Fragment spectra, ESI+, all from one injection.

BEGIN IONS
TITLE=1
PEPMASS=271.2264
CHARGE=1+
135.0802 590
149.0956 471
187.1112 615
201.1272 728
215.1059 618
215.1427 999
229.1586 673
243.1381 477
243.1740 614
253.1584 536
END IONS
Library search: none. Formula: undetermined. It comes off at 10.3 min.

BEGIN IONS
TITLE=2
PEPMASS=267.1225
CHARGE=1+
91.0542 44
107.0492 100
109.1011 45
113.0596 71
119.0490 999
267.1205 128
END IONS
Likely formula C14H18O5 ([M+H]+, ion C14H19O5+). It comes off at 9.7 min.
Peak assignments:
- 91.0542 = C7H7+
- 107.0492 = C7H7O+
- 109.1011 = C8H13+
- 113.0596 = C6H9O2+
- 119.0490 = C8H7O+
- 267.1205 = C14H19O5+ precursor

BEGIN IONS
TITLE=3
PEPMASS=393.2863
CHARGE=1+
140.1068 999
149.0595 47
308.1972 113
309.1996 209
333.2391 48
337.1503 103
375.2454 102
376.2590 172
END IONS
Ion formula probably C21H37N4O3+. This scan alone may not settle the call. It comes off at 9.8 min.
Peak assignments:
- 140.1068 = C8H14NO+
- 149.0595 = C9H9O2+
- 308.1972 = C16H26N3O3+
- 376.2590 = C21H34N3O3+

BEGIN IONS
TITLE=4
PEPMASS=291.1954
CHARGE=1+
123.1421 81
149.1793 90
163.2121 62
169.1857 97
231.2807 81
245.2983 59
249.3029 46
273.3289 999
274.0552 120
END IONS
Composition C18H27O3+; not identified further. This scan alone may not settle the call. Much of the strong signal is not assigned to this ion. It comes off at 10.3 min.

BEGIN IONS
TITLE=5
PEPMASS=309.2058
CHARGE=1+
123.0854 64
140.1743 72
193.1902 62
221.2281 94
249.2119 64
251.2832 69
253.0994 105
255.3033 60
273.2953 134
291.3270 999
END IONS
Ion formula probably C18H29O4+. This scan alone may not settle the call. Much of the strong signal is not assigned to this ion. It comes off at 10.0 min.

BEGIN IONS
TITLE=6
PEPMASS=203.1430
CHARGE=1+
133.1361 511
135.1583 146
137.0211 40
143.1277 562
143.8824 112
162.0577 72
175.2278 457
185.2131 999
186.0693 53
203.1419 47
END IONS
Composition C14H19O+; not identified further. This scan alone may not settle the call. Much of the strong signal is not assigned to this ion. It comes off at 9.7 min.

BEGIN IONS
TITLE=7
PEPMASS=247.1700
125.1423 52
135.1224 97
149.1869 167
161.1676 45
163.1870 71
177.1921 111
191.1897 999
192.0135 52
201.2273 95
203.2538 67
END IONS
Composition C16H23O2+; not identified further. This scan alone may not settle the call. Much of the strong signal is not assigned to this ion. It comes off at 10.4 min.

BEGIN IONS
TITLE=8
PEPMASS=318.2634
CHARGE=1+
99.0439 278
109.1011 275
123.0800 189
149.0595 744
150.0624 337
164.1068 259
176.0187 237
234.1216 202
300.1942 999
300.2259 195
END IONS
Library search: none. Formula: undetermined. Small ions: 109.1011 C8H13+. It comes off at 10.1 min.

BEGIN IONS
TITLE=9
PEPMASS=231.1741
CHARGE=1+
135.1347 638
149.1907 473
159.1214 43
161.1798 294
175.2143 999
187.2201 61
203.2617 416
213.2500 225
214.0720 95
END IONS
Composition C16H23O+; not identified further. This scan alone may not settle the call. Much of the strong signal is not assigned to this ion. It comes off at 9.9 min.

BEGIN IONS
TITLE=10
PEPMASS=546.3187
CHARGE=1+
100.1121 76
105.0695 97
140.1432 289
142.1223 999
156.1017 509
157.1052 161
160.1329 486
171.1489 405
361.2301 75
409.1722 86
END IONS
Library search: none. Formula: undetermined. Small ions: 140.1432 C9H18N+, 105.0695 C8H9+, 100.1121 C6H14N+. It comes off at 10.1 min.

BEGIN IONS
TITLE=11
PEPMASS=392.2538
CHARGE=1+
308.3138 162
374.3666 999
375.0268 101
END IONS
Composition C21H34N3O4+; not identified further. This scan alone may not settle the call. Much of the strong signal is not assigned to this ion. It comes off at 10.4 min.

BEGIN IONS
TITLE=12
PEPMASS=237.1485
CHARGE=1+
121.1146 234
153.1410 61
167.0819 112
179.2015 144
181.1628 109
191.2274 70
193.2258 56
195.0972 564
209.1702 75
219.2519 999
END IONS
Ion formula probably C14H21O3+. This scan alone may not settle the call. Much of the strong signal is not assigned to this ion. It comes off at 9.6 min.

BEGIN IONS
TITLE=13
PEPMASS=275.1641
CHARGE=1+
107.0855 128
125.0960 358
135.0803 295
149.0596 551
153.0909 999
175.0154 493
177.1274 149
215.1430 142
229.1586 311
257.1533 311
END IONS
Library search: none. Formula: undetermined. Precursor loses H2O to 257.1533, CH2O2 to 229.1586, C2H4O2 to 215.1430. Small ions: 107.0855 C8H11+. It comes off at 10.0 min.

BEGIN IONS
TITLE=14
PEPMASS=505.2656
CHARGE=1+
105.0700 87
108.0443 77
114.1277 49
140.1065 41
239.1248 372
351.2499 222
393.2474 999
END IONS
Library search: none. Formula candidates: C23H42N2O8P+ 0.16. Small ions: 105.0700 C8H9+. It comes off at 10.6 min.

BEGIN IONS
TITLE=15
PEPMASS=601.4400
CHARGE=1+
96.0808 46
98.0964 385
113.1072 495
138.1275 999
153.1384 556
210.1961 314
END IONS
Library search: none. Formula candidates: C32H61N2O8+ 0.12. Small ions: 153.1384 C9H17N2+, 138.1275 C9H16N+, 113.1072 C6H13N2+, 98.0964 C6H12N+. It comes off at 10.5 min.

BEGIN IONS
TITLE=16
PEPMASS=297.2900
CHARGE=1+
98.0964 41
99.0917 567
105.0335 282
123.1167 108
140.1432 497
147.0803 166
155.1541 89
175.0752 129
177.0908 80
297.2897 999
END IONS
Likely formula C18H36N2O ([M+H]+, ion C18H37N2O+). It comes off at 10.1 min.
Peak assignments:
- 98.0964 = C6H12N+
- 99.0917 = C5H11N2+
- 123.1167 = C9H15+
- 140.1432 = C9H18N+
- 155.1541 = C9H19N2+
- 297.2897 = C18H37N2O+ precursor
Candidates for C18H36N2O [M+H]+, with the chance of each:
- N-(2,2,6,6-tetramethylpiperidin-4-yl)nonanamide, CCCCCCCCC(=O)NC1CC(C)(C)NC(C)(C)C1, p=0.16
- CC1(C)CC(OC2CC(C)(C)NC(C)(C)C2)CC(C)(C)N1, p=0.14
- CC1(C)CCCC(C)(C)N1N1C(C)(C)CC(O)CC1(C)C, p=0.10
- not listed, p=0.60

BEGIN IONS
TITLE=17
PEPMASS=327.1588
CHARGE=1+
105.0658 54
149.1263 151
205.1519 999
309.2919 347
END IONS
Composition C20H23O4+; not identified further. This scan alone may not settle the call. Much of the strong signal is not assigned to this ion. It comes off at 9.6 min.

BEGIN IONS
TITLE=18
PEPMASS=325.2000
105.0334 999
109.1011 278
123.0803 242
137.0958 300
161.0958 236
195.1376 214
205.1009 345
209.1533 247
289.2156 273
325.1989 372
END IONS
Ion formula probably C18H29O5+. It comes off at 9.7 min.
Peak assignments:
- 105.0334 = C7H5O+
- 109.1011 = C8H13+
- 123.0803 = C8H11O+
- 137.0958 = C9H13O+
- 161.0958 = C11H13O+
- 195.1376 = C12H19O2+
- 209.1533 = C13H21O2+
- 325.1989 = C18H29O5+ precursor

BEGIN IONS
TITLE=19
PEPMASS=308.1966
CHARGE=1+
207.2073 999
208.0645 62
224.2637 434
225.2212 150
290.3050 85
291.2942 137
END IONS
Composition C16H26N3O3+; not identified further. This scan alone may not settle the call. Much of the strong signal is not assigned to this ion. It comes off at 10.6 min.

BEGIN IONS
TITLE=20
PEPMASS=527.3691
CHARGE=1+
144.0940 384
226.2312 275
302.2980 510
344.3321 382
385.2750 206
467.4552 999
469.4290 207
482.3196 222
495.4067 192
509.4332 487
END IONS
Composition C28H51N2O7+; not identified further. This scan alone may not settle the call. It comes off at 10.1 min.

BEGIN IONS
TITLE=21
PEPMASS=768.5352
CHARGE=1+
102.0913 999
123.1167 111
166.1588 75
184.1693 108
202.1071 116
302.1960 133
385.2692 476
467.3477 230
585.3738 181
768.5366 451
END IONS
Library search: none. Formula: undetermined. Small ions: 166.1588 C11H20N+, 123.1167 C9H15+. It comes off at 10.4 min.

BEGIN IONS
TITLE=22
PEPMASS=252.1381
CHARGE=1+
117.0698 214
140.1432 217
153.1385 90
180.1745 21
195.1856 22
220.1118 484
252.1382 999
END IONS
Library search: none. Formula: undetermined. Precursor loses CH4O to 220.1118. Small ions: 117.0698 C9H9+. It comes off at 9.7 min.

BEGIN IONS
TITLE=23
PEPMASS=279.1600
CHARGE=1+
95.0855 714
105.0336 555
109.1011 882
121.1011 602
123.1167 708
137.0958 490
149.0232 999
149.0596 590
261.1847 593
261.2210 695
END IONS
Ion formula probably C16H23O4+. This scan alone may not settle the call. It comes off at 10.3 min.
Peak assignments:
- 95.0855 = C7H11+
- 105.0336 = C7H5O+
- 109.1011 = C8H13+
- 121.1011 = C9H13+
- 123.1167 = C9H15+
- 137.0958 = C9H13O+
- 149.0232 = C8H5O3+
- 149.0596 = C9H9O2+

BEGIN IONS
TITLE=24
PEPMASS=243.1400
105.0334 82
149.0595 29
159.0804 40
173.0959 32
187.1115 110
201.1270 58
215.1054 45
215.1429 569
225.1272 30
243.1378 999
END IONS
Likely formula C16H18O2 ([M+H]+, ion C16H19O2+). It comes off at 10.3 min.
Peak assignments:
- 105.0334 = C7H5O+
- 149.0595 = C9H9O2+
- 159.0804 = C11H11O+
- 173.0959 = C12H13O+
- 187.1115 = C13H15O+
- 201.1270 = C14H17O+
- 215.1054 = C14H15O2+
- 215.1429 = C15H19O+
- 225.1272 = C16H17O+
- 243.1378 = C16H19O2+ precursor

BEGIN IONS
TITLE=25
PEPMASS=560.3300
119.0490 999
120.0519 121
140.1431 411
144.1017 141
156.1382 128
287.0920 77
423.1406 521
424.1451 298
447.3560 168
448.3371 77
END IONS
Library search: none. Formula: undetermined. Small ions: 140.1431 C9H18N+. It comes off at 10.1 min.

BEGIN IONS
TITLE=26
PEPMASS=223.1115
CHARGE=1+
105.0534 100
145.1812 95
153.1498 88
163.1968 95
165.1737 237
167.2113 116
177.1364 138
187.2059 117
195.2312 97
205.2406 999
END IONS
Composition C16H15O+; not identified further. This scan alone may not settle the call. Much of the strong signal is not assigned to this ion. It comes off at 9.9 min.

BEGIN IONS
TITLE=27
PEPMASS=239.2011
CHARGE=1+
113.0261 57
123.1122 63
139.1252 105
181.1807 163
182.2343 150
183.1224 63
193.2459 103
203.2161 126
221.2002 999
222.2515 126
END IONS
Ion formula probably C15H27O2+. This scan alone may not settle the call. Much of the strong signal is not assigned to this ion. It comes off at 10.0 min.

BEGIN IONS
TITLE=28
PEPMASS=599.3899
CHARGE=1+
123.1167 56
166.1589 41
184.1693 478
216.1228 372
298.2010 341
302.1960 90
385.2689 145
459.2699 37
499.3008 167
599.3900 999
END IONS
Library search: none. Formula: undetermined. Small ions: 166.1589 C11H20N+, 123.1167 C9H15+. It comes off at 10.2 min.

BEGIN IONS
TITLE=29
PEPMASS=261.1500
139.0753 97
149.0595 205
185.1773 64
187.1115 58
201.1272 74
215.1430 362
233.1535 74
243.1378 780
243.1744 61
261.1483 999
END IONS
Reads as calcium adduct ion (CaC13H23N3+). It comes off at 9.5 min.

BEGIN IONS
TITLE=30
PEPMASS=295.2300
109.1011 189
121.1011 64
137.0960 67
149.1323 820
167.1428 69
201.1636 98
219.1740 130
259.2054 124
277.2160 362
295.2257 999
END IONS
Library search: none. Formula: undetermined. It comes off at 10.2 min.

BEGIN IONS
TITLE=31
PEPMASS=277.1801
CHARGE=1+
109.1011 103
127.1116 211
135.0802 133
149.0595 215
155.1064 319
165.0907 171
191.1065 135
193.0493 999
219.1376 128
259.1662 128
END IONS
Likely formula C17H24O3 ([M+H]+, ion C17H25O3+). It comes off at 10.2 min.
Peak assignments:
- 109.1011 = C8H13+
- 127.1116 = C8H15O+
- 135.0802 = C9H11O+
- 149.0595 = C9H9O2+
- 155.1064 = C9H15O2+
- 165.0907 = C10H13O2+
- 191.1065 = C12H15O2+
- 219.1376 = C14H19O2+

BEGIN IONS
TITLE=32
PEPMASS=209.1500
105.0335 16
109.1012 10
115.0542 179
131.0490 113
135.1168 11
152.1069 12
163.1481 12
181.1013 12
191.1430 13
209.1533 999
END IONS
Ion formula probably C13H21O2+. It comes off at 10.5 min.

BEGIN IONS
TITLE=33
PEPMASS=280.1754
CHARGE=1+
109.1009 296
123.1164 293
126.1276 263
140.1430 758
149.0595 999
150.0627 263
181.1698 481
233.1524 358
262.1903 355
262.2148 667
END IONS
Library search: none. Formula: undetermined. Small ions: 140.1430 C9H18N+, 126.1276 C8H16N+. It comes off at 9.7 min.

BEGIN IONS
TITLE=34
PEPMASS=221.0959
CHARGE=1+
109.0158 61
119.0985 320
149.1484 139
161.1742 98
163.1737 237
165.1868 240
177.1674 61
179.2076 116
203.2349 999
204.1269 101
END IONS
Composition C16H13O+; not identified further. This scan alone may not settle the call. Much of the strong signal is not assigned to this ion. It comes off at 10.5 min.

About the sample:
Organism: Homo sapiens
Acquired on: LTQ Orbitrap Velos
Preparation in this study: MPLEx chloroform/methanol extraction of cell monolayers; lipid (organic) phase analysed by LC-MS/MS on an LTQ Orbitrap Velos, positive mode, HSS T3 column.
Material: primary human airway epithelial cells
Time: 48 h
Treatment: icMERS-CoV infection
Method: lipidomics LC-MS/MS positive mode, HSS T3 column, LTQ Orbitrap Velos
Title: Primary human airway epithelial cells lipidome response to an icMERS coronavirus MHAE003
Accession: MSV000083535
